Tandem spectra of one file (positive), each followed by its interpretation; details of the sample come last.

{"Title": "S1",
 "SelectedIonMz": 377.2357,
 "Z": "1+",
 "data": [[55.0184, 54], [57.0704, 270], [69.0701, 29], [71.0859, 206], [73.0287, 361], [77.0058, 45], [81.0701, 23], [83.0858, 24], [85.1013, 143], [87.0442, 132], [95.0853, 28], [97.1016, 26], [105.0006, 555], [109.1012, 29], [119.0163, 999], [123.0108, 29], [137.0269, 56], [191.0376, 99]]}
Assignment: Likely formula C19H36O5S ([M+H]+, ion C19H37O5S+). Class: Carboxylic acids and derivatives. (p = 0.89). RT 4.9 min.
Annotated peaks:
  191.0376 C7H11O4S+
  137.0269 C4H9O3S+
  119.0163 C4H7O2S+
  105.0006 C3H5O2S+
  87.0442 C4H7O2+
  85.1013 C6H13+
  77.0058 C2H5OS+
  73.0287 C3H5O2+
  71.0859 C5H11+
  57.0704 C4H9+
  55.0184 C3H3O+

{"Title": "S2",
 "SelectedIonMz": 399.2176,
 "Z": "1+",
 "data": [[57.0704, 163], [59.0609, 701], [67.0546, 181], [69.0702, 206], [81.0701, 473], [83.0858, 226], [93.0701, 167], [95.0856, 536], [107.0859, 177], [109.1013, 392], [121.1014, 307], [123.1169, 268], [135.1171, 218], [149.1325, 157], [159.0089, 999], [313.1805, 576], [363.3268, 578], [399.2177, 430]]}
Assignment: Tentative composition C19H36NaO5S+. This scan alone may not settle the call. (p = 0.66). RT 4.9 min.
Annotated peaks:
  399.2177 precursor
  313.1805 C15H30NaO3S+ (loss of C4H6O2)
  159.0089 C4H8NaO3S+
  149.1325 C11H17+
  135.1171 C10H15+
  123.1169 C9H15+
  121.1014 C9H13+
  109.1013 C8H13+
  107.0859 C8H11+
  95.0856 C7H11+
  93.0701 C7H9+
  83.0858 C6H11+
  81.0701 C6H9+
  69.0702 C5H9+
  67.0546 C5H7+
  57.0704 C4H9+

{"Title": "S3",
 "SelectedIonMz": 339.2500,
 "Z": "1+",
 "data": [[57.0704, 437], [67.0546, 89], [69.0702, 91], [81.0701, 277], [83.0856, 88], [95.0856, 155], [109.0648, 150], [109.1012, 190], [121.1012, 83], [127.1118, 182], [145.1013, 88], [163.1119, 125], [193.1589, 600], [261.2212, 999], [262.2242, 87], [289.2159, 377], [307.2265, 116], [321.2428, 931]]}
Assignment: Tentative composition C18H36NaO4+. This ion alone may not settle the call. (p = 0.70). RT 4.9 min.
Annotated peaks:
  307.2265 C17H32NaO3+ (loss of CH4O)
  261.2212 C18H29O+ (loss of H7NaO3)
  163.1119 C11H15O+
  145.1013 C11H13+
  127.1118 C8H15O+
  121.1012 C9H13+
  109.1012 C8H13+
  109.0648 C7H9O+
  95.0856 C7H11+
  83.0856 C6H11+
  81.0701 C6H9+
  69.0702 C5H9+
  67.0546 C5H7+
  57.0704 C4H9+

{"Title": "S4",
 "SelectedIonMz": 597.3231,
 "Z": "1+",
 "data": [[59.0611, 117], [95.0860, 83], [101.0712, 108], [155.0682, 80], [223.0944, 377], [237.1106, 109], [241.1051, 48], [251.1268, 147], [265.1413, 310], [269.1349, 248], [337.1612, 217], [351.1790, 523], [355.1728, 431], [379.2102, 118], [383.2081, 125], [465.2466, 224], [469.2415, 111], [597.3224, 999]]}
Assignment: Likely formula C29H50O11 ([M+Na]+, ion C29H50NaO11+). Class: Carboxylic acids and derivatives. This ion alone may not settle the call. (p = 0.89). RT 5.0 min.
Annotated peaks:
  597.3224 precursor
  465.2466 C23H38NaO8+
  383.2081 C20H31O7+
  355.1728 C16H28NaO7+
  337.1612 C16H26NaO6+
  269.1349 C12H22NaO5+
  265.1413 C13H22NaO4+
  241.1051 C10H18NaO5+
  237.1106 C11H18NaO4+
  223.0944 C10H16NaO4+
  155.0682 C6H12NaO3+
  95.0860 C7H11+

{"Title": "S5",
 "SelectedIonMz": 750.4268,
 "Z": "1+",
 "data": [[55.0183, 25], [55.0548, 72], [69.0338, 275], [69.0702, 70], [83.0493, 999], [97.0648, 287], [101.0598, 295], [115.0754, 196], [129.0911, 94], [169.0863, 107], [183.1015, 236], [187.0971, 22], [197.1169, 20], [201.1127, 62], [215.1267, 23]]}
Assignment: Likely formula C36H60O15 ([M+NH4]+, ion C36H64NO15+). Class: Carboxylic acids and derivatives. This ion alone may not settle the call. (p = 0.76). RT 5.0 min.
Annotated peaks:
  201.1127 C10H17O4+
  183.1015 C10H15O3+
  169.0863 C9H13O3+
  129.0911 C7H13O2+
  115.0754 C6H11O2+
  101.0598 C5H9O2+
  97.0648 C6H9O+
  83.0493 C5H7O+
  69.0702 C5H9+
  69.0338 C4H5O+
  55.0548 C4H7+

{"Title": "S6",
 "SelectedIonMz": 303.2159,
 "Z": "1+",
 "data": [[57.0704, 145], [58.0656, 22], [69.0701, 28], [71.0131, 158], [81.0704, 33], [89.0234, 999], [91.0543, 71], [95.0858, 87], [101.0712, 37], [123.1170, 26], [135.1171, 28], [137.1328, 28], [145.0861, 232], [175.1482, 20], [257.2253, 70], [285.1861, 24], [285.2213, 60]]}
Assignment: [M+H]+ of C16H30O5; best candidate, uncertain: dibutyl 2-butoxybutanedioate, CCCCOC(=O)CC(OCCCC)C(=O)OCCCC. (p = 0.57). RT 5.0 min.
Ranked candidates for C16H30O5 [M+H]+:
  dibutyl 2-butoxybutanedioate, CCCCOC(=O)CC(OCCCC)C(=O)OCCCC 57%
  bis(2-methylpropyl) 2-(2-methylpropoxy)butanedioate, CC(C)COC(=O)CC(OCC(C)C)C(=O)OCC(C)C 9%
  something else 34%
Annotated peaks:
  145.0861 C7H13O3+
  95.0858 C7H11+
  91.0543 C7H7+
  89.0234 C3H5O3+
  71.0131 C3H3O2+
  57.0704 C4H9+

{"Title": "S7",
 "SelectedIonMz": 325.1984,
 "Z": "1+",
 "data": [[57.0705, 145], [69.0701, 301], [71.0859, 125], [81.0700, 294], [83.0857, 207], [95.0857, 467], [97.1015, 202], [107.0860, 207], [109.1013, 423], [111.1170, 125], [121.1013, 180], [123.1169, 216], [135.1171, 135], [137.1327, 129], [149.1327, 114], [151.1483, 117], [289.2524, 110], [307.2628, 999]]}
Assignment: Likely formula C16H30O5 ([M+Na]+, ion C16H30NaO5+). This ion alone may not settle the call. (p = 0.79). RT 5.0 min.
Annotated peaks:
  151.1483 C11H19+
  149.1327 C11H17+
  137.1327 C10H17+
  135.1171 C10H15+
  123.1169 C9H15+
  121.1013 C9H13+
  111.1170 C8H15+
  109.1013 C8H13+
  107.0860 C8H11+
  97.1015 C7H13+
  95.0857 C7H11+
  83.0857 C6H11+
  81.0700 C6H9+
  71.0859 C5H11+
  69.0701 C5H9+
  57.0705 C4H9+

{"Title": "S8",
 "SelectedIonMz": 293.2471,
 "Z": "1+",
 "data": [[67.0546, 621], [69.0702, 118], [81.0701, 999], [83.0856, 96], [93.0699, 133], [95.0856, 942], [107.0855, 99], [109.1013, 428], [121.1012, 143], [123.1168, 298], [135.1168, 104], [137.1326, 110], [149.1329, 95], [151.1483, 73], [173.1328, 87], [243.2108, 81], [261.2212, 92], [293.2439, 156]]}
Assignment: Tentatively the lipid FA 18:3 methyl ester (C19H32O2, [M+H]+). (p = 0.59). RT 5.0 min.
Annotated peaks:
  261.2212 C18H29O+ (loss of CH4O)
  243.2108 C18H27+ (loss of CH6O2)
  151.1483 C11H19+
  149.1329 C11H17+
  137.1326 C10H17+
  135.1168 C10H15+
  123.1168 C9H15+
  121.1012 C9H13+
  109.1013 C8H13+
  107.0855 C8H11+
  95.0856 C7H11+
  93.0699 C7H9+
  83.0856 C6H11+
  81.0701 C6H9+
  69.0702 C5H9+
  67.0546 C5H7+

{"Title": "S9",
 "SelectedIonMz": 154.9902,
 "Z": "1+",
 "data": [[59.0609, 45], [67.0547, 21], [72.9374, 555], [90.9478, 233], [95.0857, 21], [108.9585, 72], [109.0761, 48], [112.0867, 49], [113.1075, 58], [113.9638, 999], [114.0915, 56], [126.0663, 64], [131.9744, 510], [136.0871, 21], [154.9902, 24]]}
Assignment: Reads as inorganic or metal-containing ion. (p = 0.80). RT 5.0 min.

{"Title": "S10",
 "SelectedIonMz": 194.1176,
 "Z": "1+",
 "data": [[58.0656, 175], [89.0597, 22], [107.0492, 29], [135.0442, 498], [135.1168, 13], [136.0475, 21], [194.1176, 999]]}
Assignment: Likely formula C11H16NO2 ([M]+, ion C11H16NO2+). (p = 0.88). RT 5.0 min.
Ranked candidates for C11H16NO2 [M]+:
  (4-carboxyphenyl)methyl-trimethylazanium, C[N+](C)(C)Cc1ccc(C(=O)O)cc1 57%
  (3-carboxyphenyl)methyl-trimethylazanium, C[N+](C)(C)Cc1cccc(C(=O)O)c1 6%
  something else 37%
Annotated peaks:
  194.1176 precursor
  135.0442 C8H7O2+ (loss of C3H9N)
  107.0492 C7H7O+ (loss of C4H9NO)
  58.0656 C3H8N+

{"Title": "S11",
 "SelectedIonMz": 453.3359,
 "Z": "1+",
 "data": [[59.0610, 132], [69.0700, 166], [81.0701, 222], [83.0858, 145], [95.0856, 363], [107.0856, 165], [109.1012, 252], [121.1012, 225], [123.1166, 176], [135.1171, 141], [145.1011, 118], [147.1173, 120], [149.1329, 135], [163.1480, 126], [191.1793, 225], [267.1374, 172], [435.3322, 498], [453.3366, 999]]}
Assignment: Tentative composition C30H45O3+. This scan alone may not settle the call. (p = 0.88). RT 5.0 min.
Annotated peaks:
  453.3366 precursor
  267.1374 C18H19O2+
  191.1793 C14H23+
  163.1480 C12H19+
  149.1329 C11H17+
  147.1173 C11H15+
  145.1011 C11H13+
  135.1171 C10H15+
  123.1166 C9H15+
  121.1012 C9H13+
  109.1012 C8H13+
  107.0856 C8H11+
  95.0856 C7H11+
  83.0858 C6H11+
  81.0701 C6H9+
  69.0700 C5H9+

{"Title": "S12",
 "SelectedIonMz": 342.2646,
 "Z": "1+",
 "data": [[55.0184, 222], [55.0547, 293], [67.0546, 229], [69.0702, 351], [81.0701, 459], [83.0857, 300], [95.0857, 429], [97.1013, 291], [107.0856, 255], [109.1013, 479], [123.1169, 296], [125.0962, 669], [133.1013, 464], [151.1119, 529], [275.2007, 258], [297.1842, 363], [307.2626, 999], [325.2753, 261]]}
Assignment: Likely formula C19H32O4 ([M+NH4]+, ion C19H36NO4+). (p = 0.95). RT 5.1 min.
Annotated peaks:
  275.2007 C18H27O2+ (loss of CH9NO2)
  151.1119 C10H15O+
  133.1013 C10H13+
  125.0962 C8H13O+
  123.1169 C9H15+
  109.1013 C8H13+
  107.0856 C8H11+
  97.1013 C7H13+
  95.0857 C7H11+
  83.0857 C6H11+
  81.0701 C6H9+
  69.0702 C5H9+
  67.0546 C5H7+
  55.0547 C4H7+
  55.0184 C3H3O+

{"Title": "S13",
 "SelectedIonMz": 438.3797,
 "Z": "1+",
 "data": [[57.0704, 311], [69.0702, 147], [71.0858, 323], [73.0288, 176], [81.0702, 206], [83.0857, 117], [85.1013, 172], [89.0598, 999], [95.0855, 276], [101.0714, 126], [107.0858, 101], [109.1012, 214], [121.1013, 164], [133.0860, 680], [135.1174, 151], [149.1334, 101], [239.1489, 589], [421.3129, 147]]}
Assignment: Likely formula C23H48O6 ([M+NH4]+, ion C23H52NO6+). Class: Organooxygen compounds. This scan alone may not settle the call. (p = 0.92). RT 5.1 min.
Ranked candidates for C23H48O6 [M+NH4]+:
  2-[2-[2-[2-(2-tridecoxyethoxy)ethoxy]ethoxy]ethoxy]ethanol, CCCCCCCCCCCCCOCCOCCOCCOCCOCCO 30%
  something else 70%
Annotated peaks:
  239.1489 C10H23O6+
  149.1334 C11H17+
  135.1174 C10H15+
  121.1013 C9H13+
  109.1012 C8H13+
  107.0858 C8H11+
  95.0855 C7H11+
  85.1013 C6H13+
  83.0857 C6H11+
  81.0702 C6H9+
  73.0288 C3H5O2+
  71.0858 C5H11+
  69.0702 C5H9+
  57.0704 C4H9+

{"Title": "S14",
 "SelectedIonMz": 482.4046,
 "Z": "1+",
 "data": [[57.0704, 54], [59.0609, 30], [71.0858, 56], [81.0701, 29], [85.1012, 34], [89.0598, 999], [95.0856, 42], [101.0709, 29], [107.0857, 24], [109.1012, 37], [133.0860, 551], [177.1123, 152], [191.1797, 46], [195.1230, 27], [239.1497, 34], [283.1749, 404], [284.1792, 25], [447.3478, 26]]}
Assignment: Likely formula C25H52O7 ([M+NH4]+, ion C25H56NO7+). Class: Organooxygen compounds. (p = 0.86). RT 5.1 min.
Ranked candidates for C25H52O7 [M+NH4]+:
  CCCCCCCCCCCCCOCCOCCOCCOCCOCCOCCO 27%
  CCCCCCCCCCCC(C)OCCOCCOCCOCCOCCOCCO (in silico) 8%
  something else 65%
Annotated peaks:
  283.1749 C12H27O7+
  191.1797 C14H23+
  95.0856 C7H11+
  71.0858 C5H11+
  57.0704 C4H9+

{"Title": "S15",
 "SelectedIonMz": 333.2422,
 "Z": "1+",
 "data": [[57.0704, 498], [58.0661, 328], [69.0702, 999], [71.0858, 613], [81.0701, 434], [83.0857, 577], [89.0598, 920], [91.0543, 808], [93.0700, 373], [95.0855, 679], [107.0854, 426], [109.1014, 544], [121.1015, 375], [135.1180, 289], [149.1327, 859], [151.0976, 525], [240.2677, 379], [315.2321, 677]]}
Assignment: Likely formula C21H32O3 ([M+H]+, ion C21H33O3+). Class: Prenol lipids. (p = 0.78). RT 5.1 min.
Ranked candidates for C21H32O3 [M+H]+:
  Demethylincisterol A3, CC(C)C(C)C=CC(C)C1CCC2C3=CC(=O)OC3(O)CCC21C 33%
  Camphosterol A, CC(C=CC(C)C1CCC2C3=CC(=O)OC3CCC21C)C(C)CO 12%
  Fusariumin C, CCC(C)C(C)C=CC(C)C1CCC2=C(C(=O)O)C(=O)CCC21C 5%
  Fusosteride A, CC(C)C(C)C=CC(C)C1CCC2=C(CC(=O)O)C(=O)CCC21C 5%
  something else 45%
Annotated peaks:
  315.2321 C21H31O2+ (loss of H2O)
  149.1327 C11H17+
  121.1015 C9H13+
  109.1014 C8H13+
  107.0854 C8H11+
  95.0855 C7H11+
  93.0700 C7H9+
  91.0543 C7H7+
  83.0857 C6H11+
  81.0701 C6H9+
  71.0858 C5H11+
  69.0702 C5H9+
  57.0704 C4H9+

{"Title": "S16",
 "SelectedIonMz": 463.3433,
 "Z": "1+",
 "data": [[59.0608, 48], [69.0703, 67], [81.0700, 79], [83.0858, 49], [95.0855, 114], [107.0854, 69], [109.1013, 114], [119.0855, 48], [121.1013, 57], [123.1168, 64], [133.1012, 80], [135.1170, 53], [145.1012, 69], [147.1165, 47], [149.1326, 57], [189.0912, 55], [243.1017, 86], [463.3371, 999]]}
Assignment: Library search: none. Ranked ion formulas (unconfirmed): C28H47O5+ 0.31. Low-mass fragments fit 149.1326 C11H17+, 147.1165 C11H15+, 145.1012 C11H13+, 135.1170 C10H15+, 133.1012 C10H13+, 123.1168 C9H15+, 121.1013 C9H13+, 119.0855 C9H11+, 109.1013 C8H13+, 107.0854 C8H11+, 95.0855 C7H11+, 83.0858 C6H11+, 81.0700 C6H9+, 69.0703 C5H9+, 59.0608 C2H7N2+. RT 5.1 min.

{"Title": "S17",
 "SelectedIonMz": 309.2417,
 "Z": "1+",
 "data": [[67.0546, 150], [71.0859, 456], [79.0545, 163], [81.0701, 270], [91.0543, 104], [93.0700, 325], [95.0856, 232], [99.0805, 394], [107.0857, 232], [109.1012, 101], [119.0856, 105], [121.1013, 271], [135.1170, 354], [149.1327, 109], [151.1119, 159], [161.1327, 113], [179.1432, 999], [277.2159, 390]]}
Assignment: Tentatively the lipid FA 18:3;O methyl ester (C19H32O3, [M+H]+). (p = 0.65). RT 5.1 min.
Annotated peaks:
  277.2159 C18H29O2+ (loss of CH4O)
  179.1432 C12H19O+
  161.1327 C12H17+
  151.1119 C10H15O+
  149.1327 C11H17+
  135.1170 C10H15+
  121.1013 C9H13+
  119.0856 C9H11+
  109.1012 C8H13+
  107.0857 C8H11+
  99.0805 C6H11O+
  95.0856 C7H11+
  93.0700 C7H9+
  91.0543 C7H7+
  81.0701 C6H9+
  79.0545 C6H7+
  71.0859 C5H11+
  67.0546 C5H7+

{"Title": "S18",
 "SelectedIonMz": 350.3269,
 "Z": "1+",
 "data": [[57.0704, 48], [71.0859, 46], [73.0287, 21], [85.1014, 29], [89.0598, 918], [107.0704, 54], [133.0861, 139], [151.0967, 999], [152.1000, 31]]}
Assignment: [M+NH4]+ of C19H40O4; a weak lead is 2-[2-(2-tridecoxyethoxy)ethoxy]ethanol, CCCCCCCCCCCCCOCCOCCOCCO or something close to it. Class: Organooxygen compounds. (p = 0.50). RT 5.1 min.
Ranked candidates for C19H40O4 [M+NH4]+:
  2-[2-(2-tridecoxyethoxy)ethoxy]ethanol, CCCCCCCCCCCCCOCCOCCOCCO 50%
  2-[2-(2-tridecan-2-yloxyethoxy)ethoxy]ethanol, CCCCCCCCCCCC(C)OCCOCCOCCO 9%
  something else 41%
Annotated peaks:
  151.0967 C6H15O4+
  107.0704 C4H11O3+
  71.0859 C5H11+
  57.0704 C4H9+

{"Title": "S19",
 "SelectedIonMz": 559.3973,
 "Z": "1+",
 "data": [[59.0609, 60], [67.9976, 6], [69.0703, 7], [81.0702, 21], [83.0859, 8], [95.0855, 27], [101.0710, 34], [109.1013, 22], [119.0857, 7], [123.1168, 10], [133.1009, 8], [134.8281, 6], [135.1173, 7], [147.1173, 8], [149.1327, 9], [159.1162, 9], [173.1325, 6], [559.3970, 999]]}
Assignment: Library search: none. Ranked ion formulas (unconfirmed): C29H55N2O8+ 0.12. Low-mass fragments fit 173.1325 C13H17+, 159.1162 C12H15+, 149.1327 C11H17+, 147.1173 C11H15+, 135.1173 C10H15+, 133.1009 C10H13+, 123.1168 C9H15+, 119.0857 C9H11+, 109.1013 C8H13+, 101.0710 C4H9N2O+, 95.0855 C7H11+, 83.0859 C6H11+, 81.0702 C6H9+, 69.0703 C5H9+, 59.0609 C2H7N2+. RT 5.2 min.

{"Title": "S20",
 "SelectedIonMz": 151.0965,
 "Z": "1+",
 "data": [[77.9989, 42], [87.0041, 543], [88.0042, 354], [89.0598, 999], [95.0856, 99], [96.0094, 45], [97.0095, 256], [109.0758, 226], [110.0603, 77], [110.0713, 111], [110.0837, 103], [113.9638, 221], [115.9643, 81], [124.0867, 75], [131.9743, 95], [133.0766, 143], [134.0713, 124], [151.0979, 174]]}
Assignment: [M+H]+ of C6H14O4; best candidate, uncertain: Triethylene glycol, OCCOCCOCCO. RT 5.2 min.

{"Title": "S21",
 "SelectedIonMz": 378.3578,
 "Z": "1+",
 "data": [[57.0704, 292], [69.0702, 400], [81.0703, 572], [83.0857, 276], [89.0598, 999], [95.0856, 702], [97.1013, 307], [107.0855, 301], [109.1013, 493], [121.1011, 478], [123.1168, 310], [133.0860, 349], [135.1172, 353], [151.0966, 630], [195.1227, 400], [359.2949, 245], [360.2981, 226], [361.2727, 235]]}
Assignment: Tentative composition C21H48NO4+. This scan alone may not settle the call. (p = 0.73). RT 5.2 min.
Ranked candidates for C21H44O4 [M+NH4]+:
  2-[2-(2-pentadecoxyethoxy)ethoxy]ethanol, CCCCCCCCCCCCCCCOCCOCCOCCO 24%
  1-[2-[2-(2-heptoxyethoxy)ethoxy]ethoxy]octane, CCCCCCCCOCCOCCOCCOCCCCCCC 5%
  something else 71%
Annotated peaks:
  151.0966 C6H15O4+
  135.1172 C10H15+
  123.1168 C9H15+
  121.1011 C9H13+
  109.1013 C8H13+
  107.0855 C8H11+
  97.1013 C7H13+
  95.0856 C7H11+
  83.0857 C6H11+
  81.0703 C6H9+
  69.0702 C5H9+
  57.0704 C4H9+

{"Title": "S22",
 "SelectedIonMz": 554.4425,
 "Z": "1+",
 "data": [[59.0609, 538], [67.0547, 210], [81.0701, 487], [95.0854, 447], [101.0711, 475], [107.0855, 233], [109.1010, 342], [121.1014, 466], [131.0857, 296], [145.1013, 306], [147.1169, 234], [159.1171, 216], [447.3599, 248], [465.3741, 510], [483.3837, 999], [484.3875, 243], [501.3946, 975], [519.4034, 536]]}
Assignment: Tentative composition C32H60NO6+. This scan alone may not settle the call. (p = 0.65). RT 5.2 min.
Annotated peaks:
  519.4034 C32H55O5+ (loss of H2O + NH3)
  501.3946 C32H53O4+ (loss of 2 H2O + NH3)
  483.3837 C32H51O3+ (loss of H9NO3)
  465.3741 C32H49O2+ (loss of H11NO4)
  159.1171 C12H15+
  147.1169 C11H15+
  145.1013 C11H13+
  131.0857 C10H11+
  121.1014 C9H13+
  109.1010 C8H13+
  107.0855 C8H11+
  95.0854 C7H11+
  81.0701 C6H9+
  67.0547 C5H7+

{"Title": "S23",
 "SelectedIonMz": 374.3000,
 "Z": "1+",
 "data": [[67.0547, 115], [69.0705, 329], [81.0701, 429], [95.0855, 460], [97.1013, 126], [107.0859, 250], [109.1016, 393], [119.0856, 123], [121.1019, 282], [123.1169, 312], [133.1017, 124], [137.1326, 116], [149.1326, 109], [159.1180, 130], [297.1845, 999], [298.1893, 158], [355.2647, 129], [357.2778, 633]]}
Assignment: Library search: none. Formula: undetermined. Low-mass fragments fit 149.1326 C11H17+, 137.1326 C10H17+, 133.1017 C10H13+, 123.1169 C9H15+, 121.1019 C9H13+, 119.0856 C9H11+, 109.1016 C8H13+, 107.0859 C8H11+, 97.1013 C7H13+, 95.0855 C7H11+, 81.0701 C6H9+, 69.0705 C5H9+, 67.0547 C5H7+. RT 5.2 min.

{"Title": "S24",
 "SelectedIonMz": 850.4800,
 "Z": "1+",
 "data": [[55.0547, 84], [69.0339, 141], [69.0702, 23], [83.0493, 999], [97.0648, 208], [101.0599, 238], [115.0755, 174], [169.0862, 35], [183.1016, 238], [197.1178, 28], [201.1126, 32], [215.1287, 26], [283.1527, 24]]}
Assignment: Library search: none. Formula: undetermined. Low-mass fragments fit 69.0339 C4H5O+, 55.0547 C4H7+. RT 5.2 min.

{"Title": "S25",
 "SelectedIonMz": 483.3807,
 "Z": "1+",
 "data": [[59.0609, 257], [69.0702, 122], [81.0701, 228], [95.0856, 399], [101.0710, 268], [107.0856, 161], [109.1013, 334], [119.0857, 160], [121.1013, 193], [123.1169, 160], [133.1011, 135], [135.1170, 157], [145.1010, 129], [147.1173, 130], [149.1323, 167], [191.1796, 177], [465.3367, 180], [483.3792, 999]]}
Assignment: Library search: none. Ranked ion formulas (unconfirmed): C27H51N2O5+ 0.16. Low-mass fragments fit 149.1323 C11H17+, 147.1173 C11H15+, 145.1010 C11H13+, 135.1170 C10H15+, 133.1011 C10H13+, 123.1169 C9H15+, 121.1013 C9H13+, 119.0857 C9H11+, 109.1013 C8H13+, 107.0856 C8H11+, 101.0710 C4H9N2O+, 95.0856 C7H11+, 81.0701 C6H9+, 69.0702 C5H9+, 59.0609 C2H7N2+. RT 5.3 min.

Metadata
Source given for the study: environmental samples
Acquired on: Q Exactive
Preparation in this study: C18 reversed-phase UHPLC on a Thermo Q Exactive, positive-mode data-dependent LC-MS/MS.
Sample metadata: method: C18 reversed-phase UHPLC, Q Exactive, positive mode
Dataset: EMP 500 Metabolomics
